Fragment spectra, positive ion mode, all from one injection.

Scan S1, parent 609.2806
- 174.0919   39
- 192.1588   18
- 195.1323   159 C7H19N2O4+
- 196.1623   16
- 224.2534   21
- 236.1549   92
- 237.2540   13
- 288.3057   11
- 316.2670   13
- 336.2797   23
- 337.3182   13
- 348.0930   34
- 354.3364   12
- 363.3068   19
- 365.2230   128
- 366.3167   48
- 368.1454   127
- 369.1911   28
- 380.1749   19
- 381.2531   14
- 395.2791   174
- 397.1994   999
- 398.2811   260
- 404.1754   17
- 413.3209   20
- 434.3295   22
- 436.2428   133
- 437.3172   27
- 448.2098   970 C27H30NO5+
- 449.2539   205 C25H37O7+
- 560.3093   14
- 577.2803   238
- 578.2642   69
- 591.2606   30
- 592.3171   24
- 593.2689   12
Result: Tentatively Reserpine, COC(=O)C1C2CC3c4[nH]c5cc(OC)ccc5c4CCN3CC2CC(OC(=O)c2cc(OC)c(OC)c(OC)c2)C1OC (C33H40N2O9, [M+H]+). A better scan would help confirm this. Retention time: 588 s. Energy setting: 35.
Candidates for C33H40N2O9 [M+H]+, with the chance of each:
- Reserpine, COC(=O)C1C2CC3c4[nH]c5cc(OC)ccc5c4CCN3CC2CC(OC(=O)c2cc(OC)c(OC)c(OC)c2)C1OC 52%
- Methoserpidine, COC(=O)C1C2CC3c4[nH]c5ccc(OC)cc5c4CCN3CC2CC(OC(=O)c2cc(OC)c(OC)c(OC)c2)C1OC 17%
- something else 31%

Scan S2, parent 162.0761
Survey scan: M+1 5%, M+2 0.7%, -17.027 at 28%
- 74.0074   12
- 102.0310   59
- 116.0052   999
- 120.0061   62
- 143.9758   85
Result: Best ion formula, uncertain: C6H12NO4+. A better scan would help confirm this. Much of the strong signal is not assigned to this ion. Retention time: 589 s. Energy setting: 35.

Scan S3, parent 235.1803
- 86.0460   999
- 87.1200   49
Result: Best ion formula, uncertain: C14H23N2O+. Retention time: 590 s. Energy setting: 35.

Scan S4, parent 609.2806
- 174.1159   38
- 192.1244   17
- 195.1317   168
- 196.1797   15
- 224.1566   29
- 236.1984   91
- 237.1566   10
- 334.3034   11
- 336.1745   21
- 337.2153   20
- 348.3608   16
- 353.2258   13
- 354.3062   11
- 363.2923   16
- 365.2024   135 C26H25N2+
- 366.2169   46
- 368.2451   125 C20H34NO5+
- 369.2806   25
- 380.2431   16
- 381.3331   16
- 395.2808   203
- 396.4225   86
- 397.2871   999
- 398.3015   217
- 404.2979   17
- 413.3056   21
- 434.3139   31
- 436.1099   126
- 437.3351   21
- 448.2020   935
- 449.2003   214
- 577.3048   226
- 578.3686   70
- 591.2988   22
- 592.2545   36
- 593.2928   12
Result: Tentatively Reserpine, COC(=O)C1C2CC3c4[nH]c5cc(OC)ccc5c4CCN3CC2CC(OC(=O)c2cc(OC)c(OC)c(OC)c2)C1OC (C33H40N2O9, [M+H]+). A better scan would help confirm this. Retention time: 590 s. Energy setting: 35.
Candidates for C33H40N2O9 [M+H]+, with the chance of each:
- Reserpine, COC(=O)C1C2CC3c4[nH]c5cc(OC)ccc5c4CCN3CC2CC(OC(=O)c2cc(OC)c(OC)c(OC)c2)C1OC 51%
- Methoserpidine, COC(=O)C1C2CC3c4[nH]c5ccc(OC)cc5c4CCN3CC2CC(OC(=O)c2cc(OC)c(OC)c(OC)c2)C1OC 17%
- something else 32%

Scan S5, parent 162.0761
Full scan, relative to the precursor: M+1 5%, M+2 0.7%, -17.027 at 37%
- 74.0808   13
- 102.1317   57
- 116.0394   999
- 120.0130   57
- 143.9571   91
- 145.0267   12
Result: Best ion formula, uncertain: C6H12NO4+. A better scan would help confirm this. Much of the strong signal is not assigned to this ion. Retention time: 591 s. Energy setting: 35.

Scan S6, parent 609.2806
- 174.0870   22
- 192.2454   23
- 195.0975   188 C6H15N2O5+
- 196.1995   14
- 204.0988   14
- 224.2571   24
- 236.1413   91
- 237.1047   11
- 242.2305   12
- 336.2964   19
- 337.2083   16
- 348.2629   24
- 363.3389   21
- 365.2308   147
- 366.2649   54
- 368.3513   117
- 369.1913   24
- 381.3235   15
- 395.2949   190
- 396.4211   91
- 397.2791   999
- 398.3196   215
- 404.2571   15
- 413.2607   22
- 434.1659   26
- 436.2036   116
- 437.2595   29
- 448.2288   934
- 449.2180   195
- 577.3049   249
- 578.4102   88
- 591.2689   35
- 592.3066   34
- 593.2288   13
Result: Tentatively Reserpine, COC(=O)C1C2CC3c4[nH]c5cc(OC)ccc5c4CCN3CC2CC(OC(=O)c2cc(OC)c(OC)c(OC)c2)C1OC (C33H40N2O9, [M+H]+). A better scan would help confirm this. Retention time: 592 s. Energy setting: 35.
Candidates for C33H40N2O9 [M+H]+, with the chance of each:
- Reserpine, COC(=O)C1C2CC3c4[nH]c5cc(OC)ccc5c4CCN3CC2CC(OC(=O)c2cc(OC)c(OC)c(OC)c2)C1OC 51%
- Methoserpidine, COC(=O)C1C2CC3c4[nH]c5ccc(OC)cc5c4CCN3CC2CC(OC(=O)c2cc(OC)c(OC)c(OC)c2)C1OC 4%
- something else 45%

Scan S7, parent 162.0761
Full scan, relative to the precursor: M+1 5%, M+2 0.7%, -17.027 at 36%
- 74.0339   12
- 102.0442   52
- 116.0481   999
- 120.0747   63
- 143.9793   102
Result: Best ion formula, uncertain: C6H12NO4+. Retention time: 592 s. Energy setting: 35.

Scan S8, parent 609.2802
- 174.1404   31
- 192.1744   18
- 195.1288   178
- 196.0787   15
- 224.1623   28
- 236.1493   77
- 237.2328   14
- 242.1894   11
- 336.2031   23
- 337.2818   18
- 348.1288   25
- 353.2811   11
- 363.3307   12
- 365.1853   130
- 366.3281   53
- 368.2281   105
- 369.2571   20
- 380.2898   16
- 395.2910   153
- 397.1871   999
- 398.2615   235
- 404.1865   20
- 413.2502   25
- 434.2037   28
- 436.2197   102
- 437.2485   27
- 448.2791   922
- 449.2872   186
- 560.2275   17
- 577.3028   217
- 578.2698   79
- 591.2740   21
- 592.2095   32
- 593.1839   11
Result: Best ion formula, uncertain: C33H41N2O9+. A better scan would help confirm this. Retention time: 594 s. Energy setting: 35.

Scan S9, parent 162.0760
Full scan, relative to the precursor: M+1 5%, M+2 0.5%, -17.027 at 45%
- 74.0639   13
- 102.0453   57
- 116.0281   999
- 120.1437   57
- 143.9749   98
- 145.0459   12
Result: Best ion formula, uncertain: C6H12NO4+. A better scan would help confirm this. Much of the strong signal is not assigned to this ion. Retention time: 594 s. Energy setting: 35.

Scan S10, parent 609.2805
- 174.1331   29
- 195.1097   152
- 196.1799   12
- 224.1017   27
- 236.1421   60 C17H18N+
- 237.2247   16
- 333.1750   15
- 336.2869   19
- 337.2405   11
- 348.2634   20
- 353.2407   10
- 354.2432   10
- 363.3162   16
- 365.2089   116
- 366.3206   47
- 368.2201   109 C23H30NO3+
- 369.2083   29
- 380.2654   14
- 381.2314   11
- 395.2054   162
- 397.2363   999
- 398.3353   210
- 404.3038   15
- 413.2372   13
- 434.2800   37
- 435.4321   15
- 436.1844   110
- 437.2682   18
- 448.2546   879
- 449.2608   185
- 560.2032   10
- 577.2794   216
- 578.3366   71
- 591.2387   23
- 592.2068   25
Result: Tentatively Reserpine, COC(=O)C1C2CC3c4[nH]c5cc(OC)ccc5c4CCN3CC2CC(OC(=O)c2cc(OC)c(OC)c(OC)c2)C1OC or a related isomer (C33H40N2O9, [M+H]+). A better scan would help confirm this. Retention time: 595 s. Energy setting: 35.
Candidates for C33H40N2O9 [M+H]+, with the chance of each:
- Reserpine, COC(=O)C1C2CC3c4[nH]c5cc(OC)ccc5c4CCN3CC2CC(OC(=O)c2cc(OC)c(OC)c(OC)c2)C1OC 20%
- Methoserpidine, COC(=O)C1C2CC3c4[nH]c5ccc(OC)cc5c4CCN3CC2CC(OC(=O)c2cc(OC)c(OC)c(OC)c2)C1OC 8%
- something else 72%

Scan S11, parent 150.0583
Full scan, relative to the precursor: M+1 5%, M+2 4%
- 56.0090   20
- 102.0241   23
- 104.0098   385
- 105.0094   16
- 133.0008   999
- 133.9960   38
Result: Best ion formula, uncertain: C5H12NO2S+. Much of the strong signal is not assigned to this ion. Retention time: 601 s. Energy setting: 35.

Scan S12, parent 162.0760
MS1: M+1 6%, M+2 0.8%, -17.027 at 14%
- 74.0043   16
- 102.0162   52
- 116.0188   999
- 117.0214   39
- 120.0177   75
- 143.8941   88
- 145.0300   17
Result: Best ion formula, uncertain: C6H12NO4+. A better scan would help confirm this. Much of the strong signal is not assigned to this ion. Retention time: 602 s. Energy setting: 35.

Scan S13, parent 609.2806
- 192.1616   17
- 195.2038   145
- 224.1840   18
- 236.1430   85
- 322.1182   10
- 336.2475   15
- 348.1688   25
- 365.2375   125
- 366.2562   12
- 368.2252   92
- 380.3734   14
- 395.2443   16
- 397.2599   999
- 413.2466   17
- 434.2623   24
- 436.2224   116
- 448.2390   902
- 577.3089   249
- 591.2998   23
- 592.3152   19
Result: Best ion formula, uncertain: C33H41N2O9+. A better scan would help confirm this. Retention time: 602 s. Energy setting: 35.

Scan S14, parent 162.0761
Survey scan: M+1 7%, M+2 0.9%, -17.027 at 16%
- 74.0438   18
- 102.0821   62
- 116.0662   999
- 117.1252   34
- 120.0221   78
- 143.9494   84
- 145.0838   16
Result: Best ion formula, uncertain: C6H12NO4+. Much of the strong signal is not assigned to this ion. Retention time: 603 s. Energy setting: 35.

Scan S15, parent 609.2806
- 192.0897   25
- 195.1402   159
- 196.2176   16
- 224.1385   27
- 236.1203   98
- 265.2474   10
- 288.1625   12
- 336.2125   27
- 348.2005   26
- 354.2705   10
- 363.2676   16
- 365.2505   121
- 366.2624   46
- 368.2891   93
- 369.3569   22
- 380.2289   20
- 381.2612   12
- 395.1746   144
- 397.2486   999 C24H33N2O3+
- 398.2742   238
- 404.3404   12
- 413.2540   16
- 434.1869   33
- 436.1381   123 C24H22NO7+
- 437.2402   28
- 448.2256   911 C31H30NO2+
- 449.2779   203 C28H37N2O3+
- 560.3724   12
- 577.2841   246
- 578.3546   69
- 591.2598   30
- 592.3500   30
Result: Tentatively Reserpine, COC(=O)C1C2CC3c4[nH]c5cc(OC)ccc5c4CCN3CC2CC(OC(=O)c2cc(OC)c(OC)c(OC)c2)C1OC (C33H40N2O9, [M+H]+). A better scan would help confirm this. Retention time: 603 s. Energy setting: 35.
Candidates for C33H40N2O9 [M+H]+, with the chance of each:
- Reserpine, COC(=O)C1C2CC3c4[nH]c5cc(OC)ccc5c4CCN3CC2CC(OC(=O)c2cc(OC)c(OC)c(OC)c2)C1OC 65%
- Methoserpidine, COC(=O)C1C2CC3c4[nH]c5ccc(OC)cc5c4CCN3CC2CC(OC(=O)c2cc(OC)c(OC)c(OC)c2)C1OC 3%
- something else 32%

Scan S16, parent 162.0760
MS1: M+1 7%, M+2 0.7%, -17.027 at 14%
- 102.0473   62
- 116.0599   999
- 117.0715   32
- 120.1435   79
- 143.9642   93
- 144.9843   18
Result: Best ion formula, uncertain: C6H12NO4+. Much of the strong signal is not assigned to this ion. Retention time: 605 s. Energy setting: 35.

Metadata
Source given for the study: Cucurbita maxima
Instrument: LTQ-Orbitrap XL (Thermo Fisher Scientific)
Run details: treatment: boiled; organism: Cucurbita maxima; tissue: fruit; isolate: KDRI2022_SE67_CM0001
Project: LC-MS analysis of boiled squash
Accession: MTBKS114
